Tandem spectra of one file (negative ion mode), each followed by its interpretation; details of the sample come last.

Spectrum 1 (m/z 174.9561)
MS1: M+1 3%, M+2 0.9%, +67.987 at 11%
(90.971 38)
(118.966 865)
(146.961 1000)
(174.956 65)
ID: Likely calcium adduct ion: CaC3H3O6-. Retention time: 498 s. CE 40.

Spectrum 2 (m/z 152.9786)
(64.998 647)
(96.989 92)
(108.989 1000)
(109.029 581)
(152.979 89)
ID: Reads as inorganic or metal-containing ion. This scan alone may not settle the call. Retention time: 504 s. CE 40.

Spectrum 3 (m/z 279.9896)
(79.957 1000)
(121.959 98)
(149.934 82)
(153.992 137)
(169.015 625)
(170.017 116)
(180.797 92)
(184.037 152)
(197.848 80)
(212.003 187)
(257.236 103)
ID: Tentatively Indoxyl sulfate, O=S(=O)(O)Oc1c[nH]c2ccccc12 (C8H7NO4S, [M-H+HCOONa]-). Class: Organic sulfuric acids and derivatives. Another ion of the same compound would help confirm this. Retention time: 505 s. CE 40.
Annotated peaks: 212.003 C8H6NO4S- loss of CHNaO2; 184.037 C9H7NNaO2- loss of O4S; 169.015 C7H5O5-

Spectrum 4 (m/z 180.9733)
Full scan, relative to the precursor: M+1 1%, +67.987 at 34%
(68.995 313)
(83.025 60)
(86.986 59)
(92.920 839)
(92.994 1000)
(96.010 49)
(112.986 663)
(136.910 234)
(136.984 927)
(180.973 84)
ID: Reads as inorganic or metal-containing ion. Retention time: 508 s. CE 40.

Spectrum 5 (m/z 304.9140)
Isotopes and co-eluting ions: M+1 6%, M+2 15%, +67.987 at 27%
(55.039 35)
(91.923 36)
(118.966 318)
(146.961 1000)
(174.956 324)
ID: Reads as inorganic or metal-containing ion. This scan alone may not settle the call. Retention time: 502 s. CE 40.

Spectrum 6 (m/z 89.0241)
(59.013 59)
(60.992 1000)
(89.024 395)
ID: Best ion formula, uncertain: C3H5O3-. The spectrum may be mixed. Retention time: 504 s. CE 40.
Structure candidates for C3H6O3 [M-H]-, most likely first: 0.24 monoethyl carbonate, CCOC(=O)O; 0.05 oxetane-2,2-diol, OC1(O)CCO1; 0.04 3-hydroxypropionic acid, O=C(O)CCO; 0.04 prop-2-ene-1,1,1-triol, C=CC(O)(O)O; 0.63 not listed
Annotated peaks: 89.024 precursor; 60.992 CHO3- loss of C2H4; 59.013 C2H3O2- loss of CH2O

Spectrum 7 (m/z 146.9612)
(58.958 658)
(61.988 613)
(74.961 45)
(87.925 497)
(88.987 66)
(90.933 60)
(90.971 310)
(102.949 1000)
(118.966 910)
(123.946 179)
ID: Reads as inorganic or metal-containing ion. The spectrum may be mixed. Retention time: 501 s. CE 40.

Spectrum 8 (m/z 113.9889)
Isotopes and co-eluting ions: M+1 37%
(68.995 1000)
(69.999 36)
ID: Likely Trifluoroacetic acid, O=C(O)C(F)(F)F (C2HF3O2, [M-H]-). The selected precursor is its M+1 isotope peak. Retention time: 499 s. CE 40.

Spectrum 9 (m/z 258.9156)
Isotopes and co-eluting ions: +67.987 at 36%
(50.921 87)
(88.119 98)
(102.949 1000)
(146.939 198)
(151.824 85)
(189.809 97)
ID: Reads as inorganic or metal-containing ion. Retention time: 502 s. CE 40.

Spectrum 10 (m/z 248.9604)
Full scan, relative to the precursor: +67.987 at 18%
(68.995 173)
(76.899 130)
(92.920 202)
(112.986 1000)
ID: Reads as inorganic or metal-containing ion. Retention time: 499 s. CE 40.

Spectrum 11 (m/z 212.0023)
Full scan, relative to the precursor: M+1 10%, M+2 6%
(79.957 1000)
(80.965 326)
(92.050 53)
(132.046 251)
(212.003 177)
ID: Tentatively Indoxyl sulfate, O=S(=O)(O)Oc1c[nH]c2ccccc12 (C8H7NO4S, [M-H]-). Retention time: 506 s. CE 40.
Structure candidates for C8H7NO4S [M-H]-, most likely first: 0.64 Indoxyl sulfate, O=S(=O)(O)Oc1c[nH]c2ccccc12; 0.03 O=S(=O)(O)Oc1ccc2[nH]ccc2c1 (in silico); 0.33 not listed
Annotated peaks: 212.003 precursor; 132.046 C8H6NO- loss of SO3; 92.050 C6H6N-; 80.965 HO3S-

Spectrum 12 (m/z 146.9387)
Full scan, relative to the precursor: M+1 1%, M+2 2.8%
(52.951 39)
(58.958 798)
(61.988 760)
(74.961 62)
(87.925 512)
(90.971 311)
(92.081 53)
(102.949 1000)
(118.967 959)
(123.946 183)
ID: Reads as inorganic or metal-containing ion. Retention time: 500 s. CE 40.

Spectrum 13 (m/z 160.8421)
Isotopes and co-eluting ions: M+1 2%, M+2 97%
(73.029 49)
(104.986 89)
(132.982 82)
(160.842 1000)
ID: Reads as inorganic or metal-containing ion. Retention time: 501 s. CE 40.

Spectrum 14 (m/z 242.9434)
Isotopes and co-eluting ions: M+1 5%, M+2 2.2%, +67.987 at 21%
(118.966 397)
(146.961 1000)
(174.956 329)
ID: Reads as inorganic or metal-containing ion. Retention time: 503 s. CE 40.

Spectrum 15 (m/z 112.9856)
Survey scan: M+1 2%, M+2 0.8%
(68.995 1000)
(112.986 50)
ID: Likely Trifluoroacetic acid, O=C(O)C(F)(F)F (C2HF3O2, [M-H]-). Retention time: 504 s. CE 40.
Structure candidates for C2HF3O2 [M-H]-, most likely first: 0.81 Trifluoroacetic acid, O=C(O)C(F)(F)F; 0.19 not listed
Annotated peaks: 112.986 precursor; 68.995 CF3- loss of CO2

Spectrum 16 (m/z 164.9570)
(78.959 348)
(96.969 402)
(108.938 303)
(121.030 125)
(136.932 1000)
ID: Reads as inorganic or metal-containing ion. The spectrum may be mixed. Retention time: 499 s. CE 40.

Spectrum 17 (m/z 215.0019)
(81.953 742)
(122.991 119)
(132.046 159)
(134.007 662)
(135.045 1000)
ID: Best ion formula, uncertain: C8H7O5S-. Some main peaks are unassigned, so the spectrum may be mixed. The spectrum may be mixed. Retention time: 500 s. CE 40.

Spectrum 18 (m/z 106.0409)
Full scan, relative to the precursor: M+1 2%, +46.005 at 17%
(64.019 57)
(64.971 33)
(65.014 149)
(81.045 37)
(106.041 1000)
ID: Likely formula C5H5N3 ([M-H]-, ion C5H4N3-). Retention time: 507 s. CE 40.
Annotated peaks: 106.041 precursor; 65.014 C3HN2- loss of C2H3N; 64.019 C4H2N- loss of CH2N2

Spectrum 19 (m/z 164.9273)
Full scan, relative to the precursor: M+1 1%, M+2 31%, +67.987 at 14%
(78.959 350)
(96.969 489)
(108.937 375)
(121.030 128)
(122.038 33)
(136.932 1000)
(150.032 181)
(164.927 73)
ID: Reads as inorganic or metal-containing ion. Retention time: 507 s. CE 40.

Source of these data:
Species: Canis lupus familiaris
MS platform: Thermo Q Exactive Orbitrap
Study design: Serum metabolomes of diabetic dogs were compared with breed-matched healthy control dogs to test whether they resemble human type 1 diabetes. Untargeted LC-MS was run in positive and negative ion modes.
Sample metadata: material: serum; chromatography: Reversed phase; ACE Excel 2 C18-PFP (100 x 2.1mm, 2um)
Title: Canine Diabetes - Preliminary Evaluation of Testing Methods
